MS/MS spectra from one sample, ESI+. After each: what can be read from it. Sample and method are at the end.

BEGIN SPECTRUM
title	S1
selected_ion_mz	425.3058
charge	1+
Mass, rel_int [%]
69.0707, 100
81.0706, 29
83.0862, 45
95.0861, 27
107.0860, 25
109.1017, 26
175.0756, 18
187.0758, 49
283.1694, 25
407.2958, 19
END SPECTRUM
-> Low-mass fragments fit 109.1017 C8H13+, 107.0860 C8H11+, 95.0861 C7H11+, 83.0862 C6H11+. Retention 3519 s.

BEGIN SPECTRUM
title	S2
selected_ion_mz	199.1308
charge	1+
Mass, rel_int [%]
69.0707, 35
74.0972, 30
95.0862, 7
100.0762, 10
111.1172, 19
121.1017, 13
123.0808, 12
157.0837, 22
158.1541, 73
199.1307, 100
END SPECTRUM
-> Low-mass fragments fit 123.0808 C8H11O+. Retention 3514 s.

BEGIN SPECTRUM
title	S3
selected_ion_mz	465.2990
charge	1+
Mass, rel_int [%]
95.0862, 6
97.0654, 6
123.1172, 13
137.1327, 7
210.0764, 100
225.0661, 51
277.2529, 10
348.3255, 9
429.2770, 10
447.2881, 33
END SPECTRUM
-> Low-mass fragments fit 137.1327 C10H17+, 123.1172 C9H15+, 97.0654 C6H9O+. Retention 3514 s.

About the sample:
Organism or sample type: Aspergillus terreus
Instrument: Q Exactive
Dataset: FAC-MS A terreus
Accession: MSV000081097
